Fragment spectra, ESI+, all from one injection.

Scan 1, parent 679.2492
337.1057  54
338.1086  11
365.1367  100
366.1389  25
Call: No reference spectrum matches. Formula candidates: C29H43O18+ 0.41. Observed at 0.1 min.

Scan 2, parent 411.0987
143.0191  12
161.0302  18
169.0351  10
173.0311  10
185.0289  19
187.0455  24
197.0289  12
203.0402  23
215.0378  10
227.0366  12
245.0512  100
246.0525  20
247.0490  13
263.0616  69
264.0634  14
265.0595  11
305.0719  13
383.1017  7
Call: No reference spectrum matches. Formula candidates: C16H19N4O7S+ 0.13. Observed at 0.2 min.

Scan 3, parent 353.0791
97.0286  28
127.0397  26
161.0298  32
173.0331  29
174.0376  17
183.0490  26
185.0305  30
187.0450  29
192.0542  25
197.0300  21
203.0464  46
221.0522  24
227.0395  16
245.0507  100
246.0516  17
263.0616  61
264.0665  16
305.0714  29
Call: Best ion formula, uncertain: C15H23NaO2PS2+. A better scan would help confirm this. Observed at 0.2 min.

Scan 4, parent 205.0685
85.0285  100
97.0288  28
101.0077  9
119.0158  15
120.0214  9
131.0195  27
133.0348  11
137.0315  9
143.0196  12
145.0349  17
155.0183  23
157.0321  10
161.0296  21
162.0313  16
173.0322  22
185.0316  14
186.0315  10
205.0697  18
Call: Best ion formula, uncertain: C6H14NaO6+. A better scan would help confirm this. Some main peaks are unassigned, so the spectrum may be mixed. Observed at 0.3 min.

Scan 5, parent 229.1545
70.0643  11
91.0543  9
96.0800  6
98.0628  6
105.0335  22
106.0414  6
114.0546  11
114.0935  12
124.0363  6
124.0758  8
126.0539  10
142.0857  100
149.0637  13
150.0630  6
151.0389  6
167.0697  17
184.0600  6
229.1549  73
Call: Composition C11H21N2O3+; not identified further. A better scan would help confirm this. Observed at 0.4 min.
Candidates, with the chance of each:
Tmap, CC(C(=O)N1CCCC1C(=O)[O-])[N+](C)(C)C as [M]+ 0.30
C[N+](C)(C)CCC(=O)N1CCCC1C(=O)O as [M]+ (in silico) 0.03
other 0.67
Peaks:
229.1549: C11H21N2O3+ precursor
142.0857: C7H12NO2+ (C4H9NO lost)
124.0758: C7H10NO+ (C4H11NO2 lost)
114.0546: C5H8NO2+ (C6H13NO lost)
105.0335: C7H5O+ (C4H16N2O2 lost)
96.0800: C6H10N+ (C5H11NO3 lost)
91.0543: C7H7+ (C4H14N2O3 lost)
70.0643: C4H8N+ (C7H13NO3 lost)

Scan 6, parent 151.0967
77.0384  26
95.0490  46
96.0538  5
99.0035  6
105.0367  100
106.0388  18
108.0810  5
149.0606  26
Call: Composition C6H15O4+; not identified further. Some main peaks are unassigned, so the spectrum may be mixed. Observed at 0.4 min.

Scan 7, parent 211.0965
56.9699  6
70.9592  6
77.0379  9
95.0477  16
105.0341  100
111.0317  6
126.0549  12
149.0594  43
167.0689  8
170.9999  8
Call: C11H15O4+; most likely C11H14O4 as [M+H]+. No structure assigned. A better scan would help confirm this. Observed at 0.5 min.
Candidates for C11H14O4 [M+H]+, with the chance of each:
2-(2-Hydroxyethoxy)ethyl benzoate, O=C(OCCOCCO)c1ccccc1 0.21
other 0.79
Peaks:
149.0594: C9H9O2+ (C2H6O2 lost)
105.0341: C7H5O+ (C4H10O3 lost)
77.0379: C6H5+ (C5H10O4 lost)

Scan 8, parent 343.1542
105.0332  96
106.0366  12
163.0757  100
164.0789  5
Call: Tentatively Di(propylene glycol) dibenzoate, CC(COCC(C)OC(=O)c1ccccc1)OC(=O)c1ccccc1 (C20H22O5, [M+H]+). Likely class: Benzene and substituted derivatives. Observed at 0.6 min.
Candidates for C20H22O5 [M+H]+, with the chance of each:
Di(propylene glycol) dibenzoate, CC(COCC(C)OC(=O)c1ccccc1)OC(=O)c1ccccc1 0.61
2-(2-benzoyloxypropoxy)propyl benzoate, CC(COC(=O)c1ccccc1)OCC(C)OC(=O)c1ccccc1 0.11
3-(3-benzoyloxypropoxy)propyl benzoate, O=C(OCCCOCCCOC(=O)c1ccccc1)c1ccccc1 0.10
2-(1-benzoyloxypropan-2-yloxy)propyl benzoate, CC(COC(=O)c1ccccc1)OC(C)COC(=O)c1ccccc1 0.09
other 0.09
Peaks:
163.0757: C10H11O2+ (C10H12O3 lost)
105.0332: C7H5O+

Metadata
Organism: Homo sapiens
Instrument: maXis
Preparation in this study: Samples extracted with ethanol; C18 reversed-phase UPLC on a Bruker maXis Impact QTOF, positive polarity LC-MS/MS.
Method: C18 RP-UPLC maXis Impact positive mode
Clinical group: healthy late preterm infant
Material: oral cavity swab
